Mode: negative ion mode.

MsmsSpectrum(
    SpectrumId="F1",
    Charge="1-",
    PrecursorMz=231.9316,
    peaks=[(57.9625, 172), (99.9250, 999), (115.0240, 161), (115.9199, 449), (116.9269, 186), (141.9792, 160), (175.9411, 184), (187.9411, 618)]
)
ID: Reads as inorganic or metal-containing ion. Estimated probability 0.80. Eluted at 205 s. Collision energy 57.

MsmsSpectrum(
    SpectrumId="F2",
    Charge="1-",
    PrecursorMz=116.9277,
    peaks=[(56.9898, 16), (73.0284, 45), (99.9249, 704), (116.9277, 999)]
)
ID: Reads as inorganic or metal-containing ion. Estimated probability 0.65. Eluted at 205 s. Collision energy 57.

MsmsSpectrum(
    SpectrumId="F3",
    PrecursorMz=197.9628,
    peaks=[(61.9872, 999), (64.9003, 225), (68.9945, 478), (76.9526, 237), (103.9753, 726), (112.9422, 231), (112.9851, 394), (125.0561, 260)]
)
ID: Reads as salt cluster ion (C2NO5F3Na-). Estimated probability 0.97. Eluted at 205 s. Collision energy 57.

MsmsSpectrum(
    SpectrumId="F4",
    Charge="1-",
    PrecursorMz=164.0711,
    peaks=[(72.0081, 414, "C2H2NO2-"), (116.9267, 84), (147.0444, 999, "C9H7O2-"), (164.0705, 544, "C9H10NO2- (precursor)")]
)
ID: Likely Phenylalanine, NC(Cc1ccccc1)C(=O)O (C9H11NO2, [M-H]-). Likely class: Carboxylic acids and derivatives. Estimated probability 0.75. Eluted at 206 s. Collision energy 57.
Possible structures for C9H11NO2 [M-H]- (probability): Phenylalanine, NC(Cc1ccccc1)C(=O)O, p=75%; something else, p=25%

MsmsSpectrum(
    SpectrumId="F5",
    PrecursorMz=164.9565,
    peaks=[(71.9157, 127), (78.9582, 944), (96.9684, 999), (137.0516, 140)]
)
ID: Reads as inorganic or metal-containing ion. Estimated probability 0.65. Eluted at 206 s. Collision energy 57.

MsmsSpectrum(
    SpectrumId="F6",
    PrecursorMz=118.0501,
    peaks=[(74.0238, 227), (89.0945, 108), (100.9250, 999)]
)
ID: Ion formula probably C4H8NO3-. Eluted at 207 s. Collision energy 57.

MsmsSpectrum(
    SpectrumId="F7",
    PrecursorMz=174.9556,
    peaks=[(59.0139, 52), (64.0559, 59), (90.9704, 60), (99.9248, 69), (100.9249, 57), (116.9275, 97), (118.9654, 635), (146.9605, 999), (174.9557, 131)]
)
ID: Reads as calcium adduct ion (CaC3H3O6-). Estimated probability 0.89. Eluted at 207 s. Collision energy 57.

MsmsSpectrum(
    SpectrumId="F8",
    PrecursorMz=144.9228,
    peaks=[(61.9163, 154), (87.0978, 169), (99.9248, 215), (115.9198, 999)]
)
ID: Reads as inorganic or metal-containing ion. Estimated probability 0.65. Eluted at 207 s. Collision energy 57.

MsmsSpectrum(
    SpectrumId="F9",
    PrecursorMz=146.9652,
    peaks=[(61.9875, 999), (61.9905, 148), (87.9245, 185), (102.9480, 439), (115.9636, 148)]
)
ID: Reads as inorganic or metal-containing ion. Estimated probability 0.65. The spectrum may be mixed. Eluted at 208 s. Collision energy 57.

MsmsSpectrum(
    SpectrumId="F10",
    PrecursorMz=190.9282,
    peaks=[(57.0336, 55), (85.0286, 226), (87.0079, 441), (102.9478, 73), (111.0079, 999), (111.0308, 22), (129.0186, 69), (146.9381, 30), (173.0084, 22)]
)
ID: Reads as inorganic or metal-containing ion. A better scan would help confirm this. Estimated probability 0.78. The spectrum may be mixed. Eluted at 208 s. Collision energy 57.

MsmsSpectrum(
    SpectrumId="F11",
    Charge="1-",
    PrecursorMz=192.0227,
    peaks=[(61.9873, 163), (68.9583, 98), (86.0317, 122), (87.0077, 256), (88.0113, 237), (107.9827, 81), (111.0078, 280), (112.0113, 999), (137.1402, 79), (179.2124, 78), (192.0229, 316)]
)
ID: Ion formula probably C6H7O7-. The selected precursor is its M+1 isotope peak. Eluted at 208 s. Collision energy 57.

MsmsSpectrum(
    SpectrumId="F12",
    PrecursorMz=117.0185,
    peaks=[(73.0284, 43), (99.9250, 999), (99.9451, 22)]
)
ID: Ion formula C4H5O4-; adduct and structure open. The spectrum may be mixed. Eluted at 209 s. Collision energy 57.

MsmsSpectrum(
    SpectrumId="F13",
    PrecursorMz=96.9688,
    peaks=[(78.9581, 999, "CClO2-"), (96.9687, 110, "CH2ClO3- (precursor)")]
)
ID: Ion formula probably CH2ClO3-. A better scan would help confirm this. Estimated probability 0.79. Eluted at 209 s. Collision energy 57.

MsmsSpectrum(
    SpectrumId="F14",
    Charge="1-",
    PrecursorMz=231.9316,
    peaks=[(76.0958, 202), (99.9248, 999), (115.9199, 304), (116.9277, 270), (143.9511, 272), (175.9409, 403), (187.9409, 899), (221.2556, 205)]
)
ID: Reads as inorganic or metal-containing ion. Estimated probability 0.80. Eluted at 210 s. Collision energy 57.

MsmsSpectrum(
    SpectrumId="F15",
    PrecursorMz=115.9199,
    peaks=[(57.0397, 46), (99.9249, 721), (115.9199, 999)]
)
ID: Reads as inorganic or metal-containing ion. A better scan would help confirm this. Estimated probability 0.78. Eluted at 210 s. Collision energy 57.

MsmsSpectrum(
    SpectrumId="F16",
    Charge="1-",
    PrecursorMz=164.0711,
    peaks=[(59.0452, 67), (61.0498, 65), (72.0080, 302, "C2H2NO2-"), (147.0444, 999, "C9H7O2-"), (164.0712, 732, "C9H10NO2- (precursor)")]
)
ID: Likely Phenylalanine, NC(Cc1ccccc1)C(=O)O (C9H11NO2, [M-H]-). Likely class: Carboxylic acids and derivatives. Estimated probability 0.86. Eluted at 210 s. Collision energy 57.
Possible structures for C9H11NO2 [M-H]- (probability): Phenylalanine, NC(Cc1ccccc1)C(=O)O, p=86%; something else, p=14%

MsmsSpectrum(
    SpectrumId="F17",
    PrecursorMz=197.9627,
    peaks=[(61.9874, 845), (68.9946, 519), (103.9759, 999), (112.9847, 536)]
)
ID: Reads as salt cluster ion (C2NO5F3Na-). Estimated probability 0.97. Eluted at 210 s. Collision energy 57.

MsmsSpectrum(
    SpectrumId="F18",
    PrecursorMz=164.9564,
    peaks=[(78.9581, 820, "CClO2-"), (82.9283, 87), (96.9687, 999, "CH2ClO3-")]
)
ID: Ion formula probably C2H3ClNaO5-. Another ion of the same compound would help confirm this. Estimated probability 0.59. Eluted at 211 s. Collision energy 57.

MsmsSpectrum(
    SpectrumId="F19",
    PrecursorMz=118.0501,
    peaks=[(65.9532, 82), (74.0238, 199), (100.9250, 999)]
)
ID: Ion formula C4H8NO3-; adduct and structure open. A better scan would help confirm this. Eluted at 211 s. Collision energy 57.

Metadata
Mass spectrometer: Thermo Q Exactive HF hybrid Orbitrap
Sample metadata: run type: medium control; dose: 20 µM; treatment: Clotrimazole; medium: Brain Heart Infusion; material: bacterial growth medium; sample source: bacterial growth media
Project: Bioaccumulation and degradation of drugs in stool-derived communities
